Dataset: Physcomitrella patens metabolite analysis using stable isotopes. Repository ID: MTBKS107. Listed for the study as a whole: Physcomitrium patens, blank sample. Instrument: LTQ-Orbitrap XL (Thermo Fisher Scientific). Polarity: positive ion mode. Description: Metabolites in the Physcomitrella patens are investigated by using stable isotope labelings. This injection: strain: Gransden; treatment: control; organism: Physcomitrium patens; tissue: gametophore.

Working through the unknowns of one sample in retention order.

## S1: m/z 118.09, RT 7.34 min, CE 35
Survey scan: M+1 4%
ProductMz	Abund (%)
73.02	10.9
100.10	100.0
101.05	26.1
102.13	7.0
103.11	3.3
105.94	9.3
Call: Tentative composition C5H12NO2+.

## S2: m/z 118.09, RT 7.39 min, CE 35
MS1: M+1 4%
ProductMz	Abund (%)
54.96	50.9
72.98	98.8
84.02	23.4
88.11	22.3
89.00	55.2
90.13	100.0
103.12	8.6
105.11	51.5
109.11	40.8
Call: Tentative composition C5H12NO2+.

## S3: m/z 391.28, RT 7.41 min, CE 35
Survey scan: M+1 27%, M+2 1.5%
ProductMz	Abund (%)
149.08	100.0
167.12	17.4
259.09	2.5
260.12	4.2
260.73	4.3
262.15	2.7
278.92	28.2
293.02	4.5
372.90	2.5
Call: Likely siloxane background ion. This scan alone may not settle the call. Confidence 0.93.

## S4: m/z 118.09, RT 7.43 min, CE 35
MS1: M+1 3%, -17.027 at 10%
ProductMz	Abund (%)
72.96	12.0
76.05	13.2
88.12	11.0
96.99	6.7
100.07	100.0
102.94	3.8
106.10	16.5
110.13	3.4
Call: Tentative composition C5H12NO2+.

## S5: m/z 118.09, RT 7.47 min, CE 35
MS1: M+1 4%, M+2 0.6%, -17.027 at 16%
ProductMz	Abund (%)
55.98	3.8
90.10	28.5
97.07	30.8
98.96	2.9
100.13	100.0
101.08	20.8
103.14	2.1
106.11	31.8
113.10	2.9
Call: Tentative composition C5H12NO2+.

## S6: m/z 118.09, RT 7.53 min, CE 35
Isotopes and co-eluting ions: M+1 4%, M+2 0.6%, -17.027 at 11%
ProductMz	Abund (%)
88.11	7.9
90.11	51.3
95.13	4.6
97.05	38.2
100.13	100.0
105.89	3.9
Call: Tentative composition C5H12NO2+.

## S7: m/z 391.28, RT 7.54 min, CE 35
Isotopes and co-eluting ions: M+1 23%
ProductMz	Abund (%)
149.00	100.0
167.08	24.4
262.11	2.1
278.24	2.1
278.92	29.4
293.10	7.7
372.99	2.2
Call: Likely siloxane background ion. This scan alone may not settle the call. Confidence 0.93.

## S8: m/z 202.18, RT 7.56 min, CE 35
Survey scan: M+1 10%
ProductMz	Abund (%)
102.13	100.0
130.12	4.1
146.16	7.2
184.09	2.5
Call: Tentative composition C11H24NO2+.

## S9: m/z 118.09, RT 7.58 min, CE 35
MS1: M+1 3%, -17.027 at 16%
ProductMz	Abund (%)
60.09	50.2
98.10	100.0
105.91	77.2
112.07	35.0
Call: Tentative composition C5H12NO2+. This scan alone may not settle the call.

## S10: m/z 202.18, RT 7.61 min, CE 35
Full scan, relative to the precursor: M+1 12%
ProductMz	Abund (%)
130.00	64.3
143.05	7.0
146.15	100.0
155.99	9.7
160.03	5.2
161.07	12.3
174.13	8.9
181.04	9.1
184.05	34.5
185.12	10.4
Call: Tentative composition C11H24NO2+. This scan alone may not settle the call.

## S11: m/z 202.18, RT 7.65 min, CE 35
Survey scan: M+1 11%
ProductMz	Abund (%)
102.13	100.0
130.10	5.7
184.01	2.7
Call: Tentative composition C11H24NO2+. Confidence 0.88.

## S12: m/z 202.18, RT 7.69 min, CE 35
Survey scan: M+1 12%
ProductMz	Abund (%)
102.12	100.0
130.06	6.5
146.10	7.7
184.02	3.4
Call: Tentative composition C11H24NO2+.

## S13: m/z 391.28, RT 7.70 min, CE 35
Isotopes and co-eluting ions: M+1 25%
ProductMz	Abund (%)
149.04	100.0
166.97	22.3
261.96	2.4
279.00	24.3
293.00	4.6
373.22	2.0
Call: Likely siloxane background ion. This scan alone may not settle the call. Confidence 0.93.

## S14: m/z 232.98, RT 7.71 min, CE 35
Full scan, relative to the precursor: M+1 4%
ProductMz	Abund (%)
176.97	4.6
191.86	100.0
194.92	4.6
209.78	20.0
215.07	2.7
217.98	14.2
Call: Likely inorganic or metal-containing ion. This scan alone may not settle the call. Confidence 0.78.

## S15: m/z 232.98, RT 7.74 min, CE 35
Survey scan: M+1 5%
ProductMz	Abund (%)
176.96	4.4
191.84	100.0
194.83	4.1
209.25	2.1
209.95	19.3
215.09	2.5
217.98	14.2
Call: Likely inorganic or metal-containing ion. This scan alone may not settle the call. Confidence 0.78.

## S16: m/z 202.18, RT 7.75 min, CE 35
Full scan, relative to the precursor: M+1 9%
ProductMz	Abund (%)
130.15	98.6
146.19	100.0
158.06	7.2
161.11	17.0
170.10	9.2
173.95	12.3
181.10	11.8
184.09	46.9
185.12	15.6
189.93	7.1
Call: Tentative composition C11H24NO2+. This scan alone may not settle the call.

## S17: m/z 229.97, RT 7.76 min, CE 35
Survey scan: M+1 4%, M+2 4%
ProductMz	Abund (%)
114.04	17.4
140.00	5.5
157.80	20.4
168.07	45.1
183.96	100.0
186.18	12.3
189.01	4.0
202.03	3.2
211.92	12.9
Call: Likely inorganic or metal-containing ion. This scan alone may not settle the call. Confidence 0.78.

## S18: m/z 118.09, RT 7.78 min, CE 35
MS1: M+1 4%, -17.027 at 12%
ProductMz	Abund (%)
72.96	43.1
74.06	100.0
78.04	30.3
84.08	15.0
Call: Tentative composition C5H12NO2+.

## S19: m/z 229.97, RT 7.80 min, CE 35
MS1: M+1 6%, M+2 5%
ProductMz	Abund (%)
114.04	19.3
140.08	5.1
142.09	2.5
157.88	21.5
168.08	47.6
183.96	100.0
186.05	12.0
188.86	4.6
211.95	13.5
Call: Likely inorganic or metal-containing ion. This scan alone may not settle the call. Confidence 0.78.

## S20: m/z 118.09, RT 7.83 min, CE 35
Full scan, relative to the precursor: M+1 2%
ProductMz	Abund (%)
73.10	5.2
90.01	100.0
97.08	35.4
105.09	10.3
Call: Tentative composition C5H12NO2+. This scan alone may not settle the call.

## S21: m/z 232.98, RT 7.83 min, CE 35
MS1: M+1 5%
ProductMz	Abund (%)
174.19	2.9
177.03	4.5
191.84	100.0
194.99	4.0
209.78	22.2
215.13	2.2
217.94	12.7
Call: Likely inorganic or metal-containing ion. This scan alone may not settle the call. Confidence 0.78.

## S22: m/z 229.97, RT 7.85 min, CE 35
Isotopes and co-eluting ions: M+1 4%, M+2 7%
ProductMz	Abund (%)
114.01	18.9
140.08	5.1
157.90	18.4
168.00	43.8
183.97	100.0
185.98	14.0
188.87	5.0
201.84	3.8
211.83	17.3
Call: Likely inorganic or metal-containing ion. This scan alone may not settle the call. Confidence 0.78.

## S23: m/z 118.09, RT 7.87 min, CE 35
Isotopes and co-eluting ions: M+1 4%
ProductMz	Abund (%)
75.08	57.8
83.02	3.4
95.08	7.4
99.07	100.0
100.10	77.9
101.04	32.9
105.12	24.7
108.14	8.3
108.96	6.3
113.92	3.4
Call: Tentative composition C5H12NO2+.

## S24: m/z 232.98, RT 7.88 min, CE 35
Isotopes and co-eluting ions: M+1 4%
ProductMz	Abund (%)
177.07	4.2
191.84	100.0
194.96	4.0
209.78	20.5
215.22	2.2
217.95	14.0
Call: Likely inorganic or metal-containing ion. This scan alone may not settle the call. Confidence 0.78.

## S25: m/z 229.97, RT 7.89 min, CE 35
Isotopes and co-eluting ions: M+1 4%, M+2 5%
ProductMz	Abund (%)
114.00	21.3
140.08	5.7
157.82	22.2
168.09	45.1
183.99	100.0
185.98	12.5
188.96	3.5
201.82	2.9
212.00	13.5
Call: Likely inorganic or metal-containing ion. This scan alone may not settle the call. Confidence 0.78.

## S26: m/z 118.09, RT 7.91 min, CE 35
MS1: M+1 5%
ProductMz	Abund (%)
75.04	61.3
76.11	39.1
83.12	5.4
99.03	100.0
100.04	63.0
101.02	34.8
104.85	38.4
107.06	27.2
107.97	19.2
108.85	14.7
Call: Tentative composition C5H12NO2+. This scan alone may not settle the call.

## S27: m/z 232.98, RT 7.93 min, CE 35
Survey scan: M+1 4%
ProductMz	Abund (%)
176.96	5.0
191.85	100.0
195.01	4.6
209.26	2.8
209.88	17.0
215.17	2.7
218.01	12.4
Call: Likely inorganic or metal-containing ion. This scan alone may not settle the call. Confidence 0.78.

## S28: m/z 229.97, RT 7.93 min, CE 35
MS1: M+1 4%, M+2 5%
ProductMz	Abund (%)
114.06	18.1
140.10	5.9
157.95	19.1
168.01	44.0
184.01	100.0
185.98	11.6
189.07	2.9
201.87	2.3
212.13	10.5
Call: Likely inorganic or metal-containing ion. This scan alone may not settle the call. Confidence 0.78.

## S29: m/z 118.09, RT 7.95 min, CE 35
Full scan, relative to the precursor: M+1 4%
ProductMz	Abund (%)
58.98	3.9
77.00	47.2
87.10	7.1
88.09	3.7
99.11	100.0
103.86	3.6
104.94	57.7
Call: Tentative composition C5H12NO2+.

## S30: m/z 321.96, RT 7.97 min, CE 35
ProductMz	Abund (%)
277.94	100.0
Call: Likely inorganic or metal-containing ion. Confidence 0.65.

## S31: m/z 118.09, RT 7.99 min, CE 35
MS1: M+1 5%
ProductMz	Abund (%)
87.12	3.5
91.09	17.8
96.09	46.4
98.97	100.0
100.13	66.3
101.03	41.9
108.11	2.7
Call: Tentative composition C5H12NO2+.

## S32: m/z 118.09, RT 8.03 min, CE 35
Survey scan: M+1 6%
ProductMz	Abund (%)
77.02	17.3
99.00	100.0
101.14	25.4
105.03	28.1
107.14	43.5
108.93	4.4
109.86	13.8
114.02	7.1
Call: Tentative composition C5H12NO2+.

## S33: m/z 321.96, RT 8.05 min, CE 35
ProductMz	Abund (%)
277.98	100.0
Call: Likely inorganic or metal-containing ion. Confidence 0.65.

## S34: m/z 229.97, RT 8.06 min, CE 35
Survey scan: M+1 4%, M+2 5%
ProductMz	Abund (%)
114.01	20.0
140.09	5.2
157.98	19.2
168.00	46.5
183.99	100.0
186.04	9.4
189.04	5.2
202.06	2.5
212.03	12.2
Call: Likely inorganic or metal-containing ion. This scan alone may not settle the call. Confidence 0.78.
